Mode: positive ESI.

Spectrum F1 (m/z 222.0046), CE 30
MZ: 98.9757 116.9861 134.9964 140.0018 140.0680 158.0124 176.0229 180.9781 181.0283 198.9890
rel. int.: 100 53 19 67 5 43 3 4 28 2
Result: Probably not a sample metabolite as such: calcium adduct ion, CaC6H9NO4Na+. Confidence 0.94. The spectrum may be mixed. RT 593 s.

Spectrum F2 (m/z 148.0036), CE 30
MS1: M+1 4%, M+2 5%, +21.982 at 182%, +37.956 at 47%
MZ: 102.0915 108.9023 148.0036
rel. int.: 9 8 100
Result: Tentative composition C2H7NNaO3S+. This scan alone may not settle the call. RT 610 s.

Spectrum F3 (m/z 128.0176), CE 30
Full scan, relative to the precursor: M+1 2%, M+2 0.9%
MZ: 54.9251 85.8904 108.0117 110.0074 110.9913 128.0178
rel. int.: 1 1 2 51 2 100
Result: Tentative composition C2H7FNO2S+. Confidence 0.58. RT 610 s.
Chance of each structure for C2H6FNO2S [M+H]+: 2-aminoethanesulfonyl fluoride, NCCS(=O)(=O)F, p=0.33; other, p=0.67
Fragment ions: 128.0178 C2H7FNO2S+ (precursor); 110.9913 C2H4FO2S+ loss of NH3; 110.0074 C2H5FNOS+ loss of H2O; 108.0117 C2H6NO2S+ loss of HF

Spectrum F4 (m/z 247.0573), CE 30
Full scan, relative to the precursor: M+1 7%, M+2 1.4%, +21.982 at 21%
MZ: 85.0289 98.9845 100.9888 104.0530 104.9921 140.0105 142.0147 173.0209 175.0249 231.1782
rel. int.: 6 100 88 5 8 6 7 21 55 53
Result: Likely formula C6H15O8P ([M+H]+, ion C6H16O8P+). RT 598 s.

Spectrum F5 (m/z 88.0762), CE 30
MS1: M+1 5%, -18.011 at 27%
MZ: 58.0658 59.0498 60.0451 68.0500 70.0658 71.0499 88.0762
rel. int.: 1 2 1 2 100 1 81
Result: Likely formula C4H9NO ([M+H]+, ion C4H10NO+). Confidence 0.86. RT 593 s.
Chance of each structure for C4H9NO [M+H]+: 3-aminobut-3-en-2-ol, C=C(N)C(C)O, p=0.12; 1-aminobut-3-en-1-ol, C=CCC(N)O, p=0.04; 2-methylazetidin-2-ol, CC1(O)CCN1, p=0.04; other, p=0.80
Fragment ions: 88.0762 C4H10NO+ (precursor); 70.0658 C4H8N+ loss of H2O

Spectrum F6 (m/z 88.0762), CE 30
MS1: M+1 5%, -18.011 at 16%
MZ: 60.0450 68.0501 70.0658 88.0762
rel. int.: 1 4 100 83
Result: Composition C4H10NO+; not identified further. Confidence 0.92. RT 596 s.
Chance of each structure: Diethanolamine, OCCNCCO as [M+H-H2O]+, p=0.28; 1,2-dimethylaziridin-2-ol, CN1CC1(C)O as [M+H]+, p=0.05; 2-(1-Aziridinyl)ethanol, OCCN1CC1 as [M+H]+, p=0.04; other, p=0.63
Fragment ions: 88.0762 C4H10NO+ (precursor); 70.0658 C4H8N+ loss of H2O

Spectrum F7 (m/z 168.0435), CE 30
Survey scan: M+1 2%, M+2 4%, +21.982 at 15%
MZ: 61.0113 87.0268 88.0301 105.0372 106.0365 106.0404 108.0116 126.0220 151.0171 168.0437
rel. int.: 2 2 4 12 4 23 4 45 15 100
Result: Likely 2-carbamimidamidoethanesulfonic acid, N=C(N)NCCS(=O)(=O)O (C3H9N3O3S, [M+H]+). Class: Organic sulfonic acids and derivatives. Confidence 0.79. RT 596 s.
Chance of each structure for C3H9N3O3S [M+H]+: 2-carbamimidamidoethanesulfonic acid, N=C(N)NCCS(=O)(=O)O, p=0.79; other, p=0.21
Fragment ions: 168.0437 C3H10N3O3S+ (precursor); 151.0171 C3H7N2O3S+ loss of NH3; 126.0220 C2H8NO3S+ loss of CH2N2; 108.0116 C2H6NO2S+ loss of CH4N2O; 61.0113 C2H5S+ loss of CH5N3O3

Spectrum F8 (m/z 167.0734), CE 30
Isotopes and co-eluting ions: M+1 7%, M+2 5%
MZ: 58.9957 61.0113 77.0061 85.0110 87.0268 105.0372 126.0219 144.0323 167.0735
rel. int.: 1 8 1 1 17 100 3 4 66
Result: Likely 2-[2-(2-hydroxyethylsulfanyl)ethoxy]ethanol, OCCOCCSCCO (C6H14O3S, [M+H]+). Confidence 0.71. RT 599 s.
Chance of each structure for C6H14O3S [M+H]+: 2-[2-(2-hydroxyethylsulfanyl)ethoxy]ethanol, OCCOCCSCCO, p=0.71; other, p=0.29
Fragment ions: 167.0735 C6H15O3S+ (precursor); 105.0372 C4H9OS+ (piece *CCSCCO); 87.0268 C4H7S+ loss of C2H8O3; 61.0113 C2H5S+ loss of C4H10O3

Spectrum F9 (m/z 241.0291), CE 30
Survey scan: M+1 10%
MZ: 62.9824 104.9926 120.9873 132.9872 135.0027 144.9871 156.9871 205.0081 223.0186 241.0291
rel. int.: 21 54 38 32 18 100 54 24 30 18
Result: Candidate ion formulas, none certain: C7H14O5PS+ (86% of fragment height). Losses from the precursor: H2O to 223.0186, 2 H2O to 205.0081. RT 600 s.

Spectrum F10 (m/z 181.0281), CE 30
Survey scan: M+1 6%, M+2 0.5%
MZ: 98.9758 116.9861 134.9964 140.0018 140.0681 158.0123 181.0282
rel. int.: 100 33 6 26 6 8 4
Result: Probably not a sample metabolite as such: calcium adduct ion, CaC6H9N2O2+. Confidence 0.89. RT 601 s.

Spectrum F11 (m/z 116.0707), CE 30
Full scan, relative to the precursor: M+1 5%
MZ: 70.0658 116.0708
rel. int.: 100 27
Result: Best structure, with high confidence: Proline, O=C(O)C1CCCN1 (C5H9NO2, [M+H]+). Class: Carboxylic acids and derivatives. This scan alone may not settle the call. Confidence 0.90. RT 597 s.
Chance of each structure for C5H9NO2 [M+H]+: Proline, O=C(O)C1CCCN1, p=0.90; other, p=0.10
Fragment ions: 116.0708 C5H10NO2+ (precursor); 70.0658 C4H8N+ pyrrolinium (proline/pyrrolidine immonium)

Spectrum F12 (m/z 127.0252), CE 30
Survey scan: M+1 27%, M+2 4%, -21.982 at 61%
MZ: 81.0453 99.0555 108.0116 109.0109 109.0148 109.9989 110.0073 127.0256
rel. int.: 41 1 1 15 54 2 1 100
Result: Composition C2H8NO3S+; not identified further. What was isolated is the M+1 isotope of that ion. RT 604 s.

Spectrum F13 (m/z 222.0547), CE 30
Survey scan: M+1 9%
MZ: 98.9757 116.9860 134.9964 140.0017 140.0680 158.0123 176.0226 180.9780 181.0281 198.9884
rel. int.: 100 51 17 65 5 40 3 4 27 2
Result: Probably not a sample metabolite as such: calcium adduct ion, CaC8H12N3O2+. Confidence 0.70. RT 594 s.

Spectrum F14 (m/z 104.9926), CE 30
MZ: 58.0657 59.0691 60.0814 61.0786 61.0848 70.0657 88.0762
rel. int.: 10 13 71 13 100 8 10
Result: No confident match or formula. The spectrum may be mixed. RT 598 s.

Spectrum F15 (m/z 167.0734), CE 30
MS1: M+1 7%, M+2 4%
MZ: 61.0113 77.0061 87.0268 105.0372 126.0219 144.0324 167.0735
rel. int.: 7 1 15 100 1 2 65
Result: Likely 2-[2-(2-hydroxyethylsulfanyl)ethoxy]ethanol, OCCOCCSCCO (C6H14O3S, [M+H]+). Confidence 0.71. RT 595 s.
Chance of each structure for C6H14O3S [M+H]+: 2-[2-(2-hydroxyethylsulfanyl)ethoxy]ethanol, OCCOCCSCCO, p=0.71; other, p=0.29
Fragment ions: 167.0735 C6H15O3S+ (precursor); 105.0372 C4H9OS+ (piece *CCSCCO); 87.0268 C4H7S+ loss of C2H8O3; 61.0113 C2H5S+ loss of C4H10O3

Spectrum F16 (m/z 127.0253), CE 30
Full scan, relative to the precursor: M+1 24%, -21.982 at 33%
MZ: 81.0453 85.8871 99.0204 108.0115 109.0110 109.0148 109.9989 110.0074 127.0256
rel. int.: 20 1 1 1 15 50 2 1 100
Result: Composition C2H8NO3S+; not identified further. What was isolated is the M+1 isotope of that ion. RT 611 s.

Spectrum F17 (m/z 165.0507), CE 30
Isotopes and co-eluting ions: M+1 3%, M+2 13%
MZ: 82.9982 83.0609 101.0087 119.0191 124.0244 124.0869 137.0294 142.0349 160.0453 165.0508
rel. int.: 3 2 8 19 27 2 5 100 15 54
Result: Probably not a sample metabolite as such: magnesium adduct ion, MgC6H9N2O2+. Confidence 0.94. RT 597 s.

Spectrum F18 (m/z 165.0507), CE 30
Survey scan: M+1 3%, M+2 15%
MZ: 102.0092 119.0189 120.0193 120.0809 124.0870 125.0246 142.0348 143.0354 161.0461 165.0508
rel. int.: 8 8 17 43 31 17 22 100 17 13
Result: Probably not a sample metabolite as such: magnesium adduct ion, MgC6H9N2O2+. This scan alone may not settle the call. Confidence 0.92. RT 594 s.

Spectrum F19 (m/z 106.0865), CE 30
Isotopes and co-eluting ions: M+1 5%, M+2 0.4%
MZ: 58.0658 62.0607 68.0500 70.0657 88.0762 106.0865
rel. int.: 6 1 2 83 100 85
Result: [M+H]+ of C4H11NO2; probably Diethanolamine, OCCNCCO or a near isomer. Class: Organonitrogen compounds. Confidence 0.87. RT 595 s.
Chance of each structure for C4H11NO2 [M+H]+: Diethanolamine, OCCNCCO, p=0.46; other, p=0.54
Fragment ions: 106.0865 C4H12NO2+ (precursor); 88.0762 C4H10NO+ loss of H2O; 70.0657 C4H8N+ loss of 2 H2O; 58.0658 C3H8N+ loss of CH4O2

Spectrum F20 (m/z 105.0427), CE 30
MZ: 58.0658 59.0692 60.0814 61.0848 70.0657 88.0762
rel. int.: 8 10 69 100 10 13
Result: Unassigned. The spectrum may be mixed. RT 602 s.

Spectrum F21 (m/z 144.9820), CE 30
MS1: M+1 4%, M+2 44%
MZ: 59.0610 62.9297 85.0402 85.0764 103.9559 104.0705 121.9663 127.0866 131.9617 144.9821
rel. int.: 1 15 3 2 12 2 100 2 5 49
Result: Reads as inorganic or metal-containing ion. Confidence 0.80. RT 597 s.

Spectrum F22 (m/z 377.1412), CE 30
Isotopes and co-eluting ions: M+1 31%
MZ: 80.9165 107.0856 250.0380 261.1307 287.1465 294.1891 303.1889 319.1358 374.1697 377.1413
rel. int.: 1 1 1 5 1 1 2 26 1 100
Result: Tentative composition C14H26NaO10+. Confidence 0.74. RT 599 s.
Fragment ions: 377.1413 C14H26NaO10+ (precursor); 319.1358 C12H24NaO8+ loss of C2H2O2; 287.1465 C12H24NaO6+ loss of C2H2O4; 261.1307 C10H22NaO6+ loss of C4H4O4

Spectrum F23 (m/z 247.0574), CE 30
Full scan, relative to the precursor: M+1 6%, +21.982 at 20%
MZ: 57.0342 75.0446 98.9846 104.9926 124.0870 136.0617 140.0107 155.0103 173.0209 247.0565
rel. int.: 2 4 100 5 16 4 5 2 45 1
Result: Likely glycero-3-phospho-(1'-glycerol), O=P(O)(OCC(O)CO)OCC(O)CO (C6H15O8P, [M+H]+). Confidence 0.71. RT 602 s.
Chance of each structure for C6H15O8P [M+H]+: glycero-3-phospho-(1'-glycerol), O=P(O)(OCC(O)CO)OCC(O)CO, p=0.71; O=P(O)(OCC(O)CO)OC(CO)CO, p=0.04; other, p=0.25
Fragment ions: 247.0565 C6H16O8P+ (precursor); 173.0209 C3H10O6P+ loss of C3H6O2; 98.9846 H4O4P+ loss of C6H12O4

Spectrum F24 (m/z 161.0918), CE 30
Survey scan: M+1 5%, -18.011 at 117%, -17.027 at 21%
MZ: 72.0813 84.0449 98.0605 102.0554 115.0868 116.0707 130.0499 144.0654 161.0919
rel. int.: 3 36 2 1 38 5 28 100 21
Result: [M+H]+ of C6H12N2O3; best candidate, uncertain: N5-methylglutamine, CNC(=O)CCC(N)C(=O)O. Class: Carboxylic acids and derivatives. Confidence 0.69. RT 602 s.
Chance of each structure for C6H12N2O3 [M+H]+: N5-methylglutamine, CNC(=O)CCC(N)C(=O)O, p=0.69; other, p=0.31
Fragment ions: 161.0919 C6H13N2O3+ (precursor); 144.0654 C6H10NO3+ loss of NH3; 130.0499 C5H8NO3+ loss of CH5N; 116.0707 C5H10NO2+ loss of CH3NO; 115.0868 C5H11N2O+ loss of CH2O2; 84.0449 C4H6NO+ loss of C2H7NO2

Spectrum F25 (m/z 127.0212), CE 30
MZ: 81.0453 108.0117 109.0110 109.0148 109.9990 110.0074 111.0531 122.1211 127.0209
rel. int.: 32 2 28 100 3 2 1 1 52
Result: Small ions: 81.0453 C4H5N2+. The spectrum may be mixed. RT 606 s.

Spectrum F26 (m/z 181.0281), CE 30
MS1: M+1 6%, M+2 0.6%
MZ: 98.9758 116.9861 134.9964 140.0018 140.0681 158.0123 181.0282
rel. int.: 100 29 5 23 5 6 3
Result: Probably not a sample metabolite as such: calcium adduct ion, CaC6H9N2O2+. Confidence 0.89. RT 594 s.

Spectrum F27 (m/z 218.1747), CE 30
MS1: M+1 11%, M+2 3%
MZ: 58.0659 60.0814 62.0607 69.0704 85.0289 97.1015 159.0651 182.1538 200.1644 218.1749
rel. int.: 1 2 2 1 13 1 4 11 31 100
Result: [M+H]+ of C11H23NO3; best candidate, uncertain: 9-(2-hydroxyethylamino)nonanoic acid, O=C(O)CCCCCCCCNCCO. Confidence 0.55. RT 592 s.
Chance of each structure for C11H23NO3 [M+H]+: 9-(2-hydroxyethylamino)nonanoic acid, O=C(O)CCCCCCCCNCCO, p=0.55; 8-(3-hydroxypropylamino)octanoic acid, O=C(O)CCCCCCCNCCCO, p=0.04; 8-(2-hydroxyethylamino)nonanoic acid, CC(CCCCCCC(=O)O)NCCO, p=0.04; other, p=0.37
Fragment ions: 218.1749 C11H24NO3+ (precursor); 200.1644 C11H22NO2+ loss of H2O; 182.1538 C11H20NO+ loss of 2 H2O; 85.0289 C4H5O2+ loss of C7H19NO; 62.0607 C2H8NO+ loss of C9H16O2; 60.0814 C3H10N+ loss of C8H14O3

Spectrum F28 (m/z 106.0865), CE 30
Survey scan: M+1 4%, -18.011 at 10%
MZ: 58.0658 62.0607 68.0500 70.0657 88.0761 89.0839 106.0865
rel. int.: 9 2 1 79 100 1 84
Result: [M+H]+ of C4H11NO2; probably Diethanolamine, OCCNCCO or a near isomer. Class: Organonitrogen compounds. Confidence 0.87. RT 606 s.
Chance of each structure for C4H11NO2 [M+H]+: Diethanolamine, OCCNCCO, p=0.46; other, p=0.54
Fragment ions: 106.0865 C4H12NO2+ (precursor); 88.0761 C4H10NO+ loss of H2O; 70.0657 C4H8N+ loss of 2 H2O; 58.0658 C3H8N+ loss of CH4O2

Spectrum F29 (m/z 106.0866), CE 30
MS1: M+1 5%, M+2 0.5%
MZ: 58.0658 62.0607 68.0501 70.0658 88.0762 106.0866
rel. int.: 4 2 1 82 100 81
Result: [M+H]+ of C4H11NO2; probably Diethanolamine, OCCNCCO or a near isomer. Class: Organonitrogen compounds. Confidence 0.87. RT 602 s.
Chance of each structure for C4H11NO2 [M+H]+: Diethanolamine, OCCNCCO, p=0.46; other, p=0.54
Fragment ions: 106.0866 C4H12NO2+ (precursor); 88.0762 C4H10NO+ loss of H2O; 70.0658 C4H8N+ loss of 2 H2O; 58.0658 C3H8N+ loss of CH4O2

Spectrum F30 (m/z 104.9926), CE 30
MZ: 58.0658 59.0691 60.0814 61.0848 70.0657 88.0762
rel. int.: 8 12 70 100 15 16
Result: No confident match or formula. The spectrum may be mixed. RT 603 s.

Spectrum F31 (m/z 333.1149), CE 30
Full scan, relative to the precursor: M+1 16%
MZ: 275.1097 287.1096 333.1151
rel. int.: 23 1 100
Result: Tentative composition C12H22NaO9+. Confidence 0.56. RT 595 s.
Fragment ions: 333.1151 C12H22NaO9+ (precursor); 287.1096 C11H20NaO7+ loss of CH2O2; 275.1097 C10H20NaO7+ loss of C2H2O2

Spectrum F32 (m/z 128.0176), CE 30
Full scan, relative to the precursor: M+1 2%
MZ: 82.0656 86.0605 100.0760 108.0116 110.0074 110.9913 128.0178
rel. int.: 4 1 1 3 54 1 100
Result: Tentative composition C2H7FNO2S+. Confidence 0.58. RT 603 s.
Chance of each structure for C2H6FNO2S [M+H]+: 2-aminoethanesulfonyl fluoride, NCCS(=O)(=O)F, p=0.33; other, p=0.67
Fragment ions: 128.0178 C2H7FNO2S+ (precursor); 110.0074 C2H5FNOS+ loss of H2O; 108.0116 C2H6NO2S+ loss of HF

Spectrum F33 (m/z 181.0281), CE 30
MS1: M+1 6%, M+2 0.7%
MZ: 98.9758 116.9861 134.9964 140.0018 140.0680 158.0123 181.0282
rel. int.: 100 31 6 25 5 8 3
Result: Probably not a sample metabolite as such: calcium adduct ion, CaC6H9N2O2+. Confidence 0.89. RT 598 s.

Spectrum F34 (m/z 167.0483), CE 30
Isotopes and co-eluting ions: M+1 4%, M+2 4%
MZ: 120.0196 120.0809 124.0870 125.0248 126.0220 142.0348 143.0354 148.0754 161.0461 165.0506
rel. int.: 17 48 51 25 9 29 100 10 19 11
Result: Composition C4H11N2O3S+; not identified further. This ion alone may not settle the call. Some main peaks are unassigned, so the spectrum may be mixed. RT 602 s.

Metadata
Sample origin: Mus musculus
MS platform: Thermo Q Exactive HF-X Orbitrap
Method: HILIC positive mode
Material: Liver
Treatment: fed (control)
Extract: acetonitrile/methanol/water 4/4/2
Genotype: wild type
This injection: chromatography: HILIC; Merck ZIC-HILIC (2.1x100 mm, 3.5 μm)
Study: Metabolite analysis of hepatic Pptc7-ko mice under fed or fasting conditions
